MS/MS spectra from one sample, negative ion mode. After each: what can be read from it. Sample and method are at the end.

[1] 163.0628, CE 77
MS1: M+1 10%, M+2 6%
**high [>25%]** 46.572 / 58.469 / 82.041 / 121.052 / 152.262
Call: Ion formula probably C7H7N4O-. Estimated probability 0.67. RT = 4 s.
Peak formulas, by exact mass: m/z 121.052 C5H5N4-; m/z 82.041 C3H4N3-

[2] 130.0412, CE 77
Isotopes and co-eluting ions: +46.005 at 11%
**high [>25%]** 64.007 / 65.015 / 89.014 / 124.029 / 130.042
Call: Ion C7H4N3-, likely [M-H]- of C7H5N3; structure open. Estimated probability 0.89. RT = 4 s.
Possible structures for C7H5N3 [M-H]- (probability): 14% 1,4,10-triazabicyclo[5.3.0]deca-2,4,5,7,9-pentaene, C1=Cc2ccnn2C=CN=1; 6% 1,4,9-triazabicyclo[5.3.0]deca-2,3,5,7,9-pentaene, C1=Cn2cncc2C=CN=1; 5% 2-(4-iminobut-3-en-2-ylidene)propanedinitrile, CC(C=C=N)=C(C#N)C#N; 75% other
Peak formulas, by exact mass: m/z 130.042 precursor; m/z 65.015 C3HN2-; m/z 64.007 C3N2-•

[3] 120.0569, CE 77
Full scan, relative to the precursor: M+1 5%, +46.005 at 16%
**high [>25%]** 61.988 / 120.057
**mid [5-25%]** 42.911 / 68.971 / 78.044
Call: Composition C6H6N3-; not identified further. This scan alone may not settle the call. Much of the strong signal is not assigned to this ion. RT = 4 s

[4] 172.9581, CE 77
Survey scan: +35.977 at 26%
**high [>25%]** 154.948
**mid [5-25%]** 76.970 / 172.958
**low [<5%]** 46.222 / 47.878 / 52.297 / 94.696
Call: Composition C2H5O5S2-; not identified further. This scan alone may not settle the call. Estimated probability 0.91. RT = 3 s.
Peak formulas, by exact mass: m/z 172.958 precursor; m/z 154.948 C2H3O4S2-; m/z 76.970 CHO2S-

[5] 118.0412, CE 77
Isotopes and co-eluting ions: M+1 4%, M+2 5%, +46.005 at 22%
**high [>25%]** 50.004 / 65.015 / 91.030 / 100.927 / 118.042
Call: Ion C6H4N3-, likely [M-H]- of C6H5N3; structure open. Estimated probability 0.97. RT = 4 s.
Possible structures for C6H5N3 [M-H]- (probability): 20% 1H-imidazo[4,5-b]pyridine, c1cnc2nc[nH]c2c1; 80% other
Peak formulas, by exact mass: m/z 118.042 precursor; m/z 91.030 C5H3N2-; m/z 65.015 C3HN2-; m/z 50.004 C3N-

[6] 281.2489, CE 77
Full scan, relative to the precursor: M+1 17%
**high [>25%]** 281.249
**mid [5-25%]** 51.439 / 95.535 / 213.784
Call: Composition C18H33O2-; not identified further. This scan alone may not settle the call. RT = 4 s

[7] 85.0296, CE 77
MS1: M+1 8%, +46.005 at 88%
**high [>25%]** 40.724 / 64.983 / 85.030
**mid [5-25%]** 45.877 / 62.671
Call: Ion formula probably C4H5O2-. This scan alone may not settle the call. Much of the strong signal is not assigned to this ion. RT = 4 s

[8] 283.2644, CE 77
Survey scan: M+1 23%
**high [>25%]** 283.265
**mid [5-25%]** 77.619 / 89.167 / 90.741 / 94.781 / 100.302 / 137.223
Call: Composition C18H35O2-; not identified further. This scan alone may not settle the call. RT = 3 s

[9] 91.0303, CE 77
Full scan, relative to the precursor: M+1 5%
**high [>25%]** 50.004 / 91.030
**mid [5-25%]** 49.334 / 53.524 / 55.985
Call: Ion C5H3N2-, likely [M-H]- of C5H4N2; structure open. This scan alone may not settle the call. Estimated probability 0.83. RT = 3 s.
Possible structures for C5H4N2 [M-H]- (probability): 33% Pyrrole-2-carbonitrile, N#Cc1ccc[nH]1; 4% 1H-pyrrole-3-carbonitrile, N#Cc1cc[nH]c1; 63% other
Peak formulas, by exact mass: m/z 91.030 precursor; m/z 50.004 C3N-

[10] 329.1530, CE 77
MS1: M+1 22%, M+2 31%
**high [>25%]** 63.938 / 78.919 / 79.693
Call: Composition C17H26ClO4-; not identified further. Another ion of the same compound would help confirm this. Much of the strong signal is not assigned to this ion. RT = 4 s

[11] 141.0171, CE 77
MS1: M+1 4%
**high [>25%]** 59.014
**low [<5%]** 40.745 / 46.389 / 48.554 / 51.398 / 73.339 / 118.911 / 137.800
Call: Ion formula probably C4H6NaO4-. Another ion of the same compound would help confirm this. Estimated probability 0.69. RT = 2 s.
Peak formulas, by exact mass: m/z 59.014 C2H3O2-

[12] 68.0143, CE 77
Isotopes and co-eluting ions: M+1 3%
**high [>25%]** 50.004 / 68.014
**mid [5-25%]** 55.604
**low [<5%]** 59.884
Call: Ion C3H2NO-, likely [M-H]- of C3H3NO; structure open. This scan alone may not settle the call. Estimated probability 0.84. RT = 4 s.
Peak formulas, by exact mass: m/z 68.014 precursor; m/z 50.004 C3N-

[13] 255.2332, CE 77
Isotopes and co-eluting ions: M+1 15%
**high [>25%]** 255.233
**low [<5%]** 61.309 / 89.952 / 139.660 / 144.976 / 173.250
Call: Ion formula probably C16H31O2-. This scan alone may not settle the call. RT = 2 s

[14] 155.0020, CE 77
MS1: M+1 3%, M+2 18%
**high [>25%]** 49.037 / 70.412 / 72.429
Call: Ion formula probably C3H7O5S-. This scan alone may not settle the call. RT = 2 s

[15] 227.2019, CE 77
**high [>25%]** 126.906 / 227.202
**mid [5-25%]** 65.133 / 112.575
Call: Composition C14H27O2-; not identified further. This scan alone may not settle the call. The spectrum may be mixed. RT = 4 s

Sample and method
Organism or sample type: Escherichia coli
Mass spectrometer: Thermo Orbitrap Exploris 240
Preparation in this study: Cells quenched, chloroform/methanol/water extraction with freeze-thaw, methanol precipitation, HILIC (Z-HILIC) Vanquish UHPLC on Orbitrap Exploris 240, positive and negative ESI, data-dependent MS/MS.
Treatment: untreated growth control
Material: bacterial cell pellet
Time: 2 h
Strain: clinical isolate
This injection: timepoint: 2h
Study: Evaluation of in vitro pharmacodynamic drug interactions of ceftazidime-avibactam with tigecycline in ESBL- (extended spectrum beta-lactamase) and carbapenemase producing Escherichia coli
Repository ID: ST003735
